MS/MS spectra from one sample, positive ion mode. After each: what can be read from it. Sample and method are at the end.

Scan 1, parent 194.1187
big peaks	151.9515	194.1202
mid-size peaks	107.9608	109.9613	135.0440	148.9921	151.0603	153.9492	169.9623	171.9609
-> Best ion formula, uncertain: C11H16NO2+. A better scan would help confirm this. Much of the strong signal is not assigned to this ion. tR 334 s.

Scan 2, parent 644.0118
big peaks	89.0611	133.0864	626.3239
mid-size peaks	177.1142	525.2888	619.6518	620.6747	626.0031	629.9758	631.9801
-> Mass differences fit H2O to 626.0031. No formula scored well. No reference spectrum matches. tR 331 s.

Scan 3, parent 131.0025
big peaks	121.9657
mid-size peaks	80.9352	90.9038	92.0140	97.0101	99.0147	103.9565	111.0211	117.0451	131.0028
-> Likely inorganic or metal-containing ion. Estimated probability 0.80. tR 335 s.

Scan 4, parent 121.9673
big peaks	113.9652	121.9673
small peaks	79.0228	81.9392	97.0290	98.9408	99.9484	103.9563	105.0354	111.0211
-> Likely inorganic or metal-containing ion. Estimated probability 0.80. tR 347 s.

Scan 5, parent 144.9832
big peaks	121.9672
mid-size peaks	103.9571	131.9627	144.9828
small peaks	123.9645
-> Reads as chromium adduct ion (CrC2H7NO3+). A better scan would help confirm this. Estimated probability 0.84. tR 339 s.

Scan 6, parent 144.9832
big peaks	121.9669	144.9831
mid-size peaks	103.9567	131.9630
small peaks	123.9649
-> Reads as chromium adduct ion (CrC2H7NO3+). A better scan would help confirm this. Estimated probability 0.84. tR 347 s.

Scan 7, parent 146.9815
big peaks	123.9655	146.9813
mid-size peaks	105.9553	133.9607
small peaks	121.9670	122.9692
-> Likely inorganic or metal-containing ion. Estimated probability 0.80. tR 334 s.

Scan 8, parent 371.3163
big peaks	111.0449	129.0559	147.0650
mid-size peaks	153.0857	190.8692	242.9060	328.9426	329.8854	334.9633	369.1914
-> Best ion formula, uncertain: C22H43O4+. Much of the strong signal is not assigned to this ion. tR 336 s.

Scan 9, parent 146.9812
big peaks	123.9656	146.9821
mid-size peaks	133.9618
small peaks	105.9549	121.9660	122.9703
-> Likely inorganic or metal-containing ion. Estimated probability 0.80. tR 335 s.

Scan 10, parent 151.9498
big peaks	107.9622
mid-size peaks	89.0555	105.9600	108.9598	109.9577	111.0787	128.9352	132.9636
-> Likely inorganic or metal-containing ion. A better scan would help confirm this. Estimated probability 0.75. tR 350 s.

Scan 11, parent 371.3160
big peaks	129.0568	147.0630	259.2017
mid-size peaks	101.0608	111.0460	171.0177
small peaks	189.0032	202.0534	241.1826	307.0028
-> Best ion formula, uncertain: C22H43O4+. Much of the strong signal is not assigned to this ion. tR 332 s.

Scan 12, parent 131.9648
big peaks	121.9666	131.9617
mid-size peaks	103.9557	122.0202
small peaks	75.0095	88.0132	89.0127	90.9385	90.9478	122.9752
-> Likely inorganic or metal-containing ion. A better scan would help confirm this. Estimated probability 0.72. tR 342 s.

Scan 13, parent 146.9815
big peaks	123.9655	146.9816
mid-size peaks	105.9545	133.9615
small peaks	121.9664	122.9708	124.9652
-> Likely inorganic or metal-containing ion. Estimated probability 0.80. tR 337 s.

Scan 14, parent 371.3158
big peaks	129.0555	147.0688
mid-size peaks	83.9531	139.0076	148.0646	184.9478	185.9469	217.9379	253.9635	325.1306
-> Best ion formula, uncertain: C22H43O4+. Much of the strong signal is not assigned to this ion. tR 333 s.

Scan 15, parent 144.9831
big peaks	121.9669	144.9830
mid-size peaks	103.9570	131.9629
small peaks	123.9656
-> Reads as chromium adduct ion (CrC2H7NO3+). A better scan would help confirm this. Estimated probability 0.84. tR 349 s.

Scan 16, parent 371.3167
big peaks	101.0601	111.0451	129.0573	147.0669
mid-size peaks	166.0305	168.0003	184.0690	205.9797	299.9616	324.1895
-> Best ion formula, uncertain: C22H43O4+. A better scan would help confirm this. Much of the strong signal is not assigned to this ion. tR 345 s.

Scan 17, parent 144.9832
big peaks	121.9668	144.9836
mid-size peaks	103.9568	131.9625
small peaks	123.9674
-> Reads as chromium adduct ion (CrC2H7NO3+). A better scan would help confirm this. Estimated probability 0.84. tR 343 s.

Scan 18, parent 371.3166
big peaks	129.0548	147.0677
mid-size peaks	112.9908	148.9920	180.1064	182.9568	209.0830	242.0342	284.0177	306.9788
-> Best ion formula, uncertain: C22H43O4+. Much of the strong signal is not assigned to this ion. tR 351 s.

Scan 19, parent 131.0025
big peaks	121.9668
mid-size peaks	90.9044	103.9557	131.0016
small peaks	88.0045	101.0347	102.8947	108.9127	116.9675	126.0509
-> Likely inorganic or metal-containing ion. Estimated probability 0.80. tR 336 s.

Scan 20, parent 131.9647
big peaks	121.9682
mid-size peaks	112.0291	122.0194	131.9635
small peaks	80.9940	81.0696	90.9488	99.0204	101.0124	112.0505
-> Likely inorganic or metal-containing ion. A better scan would help confirm this. Estimated probability 0.70. tR 337 s.

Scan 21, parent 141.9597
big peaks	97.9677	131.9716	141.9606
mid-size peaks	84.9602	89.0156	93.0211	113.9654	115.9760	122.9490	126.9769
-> Likely inorganic or metal-containing ion. Estimated probability 0.65. tR 352 s.

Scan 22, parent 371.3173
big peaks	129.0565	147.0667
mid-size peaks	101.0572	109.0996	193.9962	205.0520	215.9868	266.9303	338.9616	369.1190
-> Best ion formula, uncertain: C22H43O4+. A better scan would help confirm this. Much of the strong signal is not assigned to this ion. tR 338 s.

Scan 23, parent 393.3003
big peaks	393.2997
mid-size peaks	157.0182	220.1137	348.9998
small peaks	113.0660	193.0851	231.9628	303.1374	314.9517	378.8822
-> Best ion formula, uncertain: C24H41O4+. tR 329 s.

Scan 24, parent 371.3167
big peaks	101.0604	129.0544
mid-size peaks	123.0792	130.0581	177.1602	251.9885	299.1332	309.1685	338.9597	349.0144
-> Best ion formula, uncertain: C22H43O4+. Much of the strong signal is not assigned to this ion. tR 341 s.

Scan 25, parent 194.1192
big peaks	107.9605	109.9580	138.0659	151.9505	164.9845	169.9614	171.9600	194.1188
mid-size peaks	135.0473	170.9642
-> Likely inorganic or metal-containing ion. Estimated probability 0.80. tR 348 s.

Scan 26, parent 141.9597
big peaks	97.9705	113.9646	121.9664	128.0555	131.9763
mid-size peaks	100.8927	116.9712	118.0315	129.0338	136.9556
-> Likely inorganic or metal-containing ion. Estimated probability 0.65. tR 337 s.

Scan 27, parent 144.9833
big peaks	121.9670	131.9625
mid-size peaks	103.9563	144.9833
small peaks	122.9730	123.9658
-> Reads as chromium adduct ion (CrC2H7NO3+). A better scan would help confirm this. Estimated probability 0.84. tR 337 s.

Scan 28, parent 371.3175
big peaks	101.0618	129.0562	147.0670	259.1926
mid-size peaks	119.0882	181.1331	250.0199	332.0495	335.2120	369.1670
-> Best ion formula, uncertain: C22H43O4+. A better scan would help confirm this. Much of the strong signal is not assigned to this ion. tR 340 s.

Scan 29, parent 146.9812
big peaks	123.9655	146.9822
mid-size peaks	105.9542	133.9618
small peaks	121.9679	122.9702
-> Likely inorganic or metal-containing ion. Estimated probability 0.80. tR 333 s.

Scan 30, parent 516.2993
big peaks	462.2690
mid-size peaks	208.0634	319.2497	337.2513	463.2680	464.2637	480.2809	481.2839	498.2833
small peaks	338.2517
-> Likely formula C26H45NO7S ([M+H]+, ion C26H46NO7S+). Estimated probability 0.80. tR 347 s.
Structure candidates for C26H45NO7S [M+H]+, most likely first: taurohyocholic acid, CC(CCC(=O)NCCS(=O)(=O)O)C1CCC2C3C(O)C(O)C4CC(O)CCC4(C)C3CCC12C: 0.10 | CC(CCC(=O)NCCS(=O)(=O)O)C1CCC2C3(O)CCC4CC(O)CCC4(C)C3CC(O)C12C: 0.06 | something else: 0.84
Annotated peaks: 481.2839: C26H43NO5S+• | 462.2690: C26H40NO4S+ (3 H2O lost) | 337.2513: C24H33O+ | 319.2497: C20H33NO2+• | 208.0634: C7H14NO4S+

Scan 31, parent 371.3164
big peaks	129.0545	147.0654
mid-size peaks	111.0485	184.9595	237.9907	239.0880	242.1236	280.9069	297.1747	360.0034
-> Best ion formula, uncertain: C22H43O4+. Much of the strong signal is not assigned to this ion. tR 344 s.

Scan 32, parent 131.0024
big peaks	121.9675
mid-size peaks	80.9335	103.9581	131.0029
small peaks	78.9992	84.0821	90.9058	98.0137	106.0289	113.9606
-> Likely inorganic or metal-containing ion. A better scan would help confirm this. Estimated probability 0.78. tR 339 s.

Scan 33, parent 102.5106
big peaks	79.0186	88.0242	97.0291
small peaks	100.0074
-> No formula scored well. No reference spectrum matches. tR 336 s.

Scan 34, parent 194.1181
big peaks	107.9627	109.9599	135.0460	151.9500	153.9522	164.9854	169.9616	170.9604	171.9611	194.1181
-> Likely inorganic or metal-containing ion. Estimated probability 0.80. tR 333 s.

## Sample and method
Organism or sample type: Mus musculus
Instrument: maXis 4G
Study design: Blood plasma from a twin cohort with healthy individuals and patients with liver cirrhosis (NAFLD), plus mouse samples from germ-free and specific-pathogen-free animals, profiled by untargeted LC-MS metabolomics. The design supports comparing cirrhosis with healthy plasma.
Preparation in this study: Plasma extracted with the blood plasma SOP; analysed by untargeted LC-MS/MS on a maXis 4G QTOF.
Run details: group: germ-free mouse
Dataset: Nobel twin study blood plasma
Accession: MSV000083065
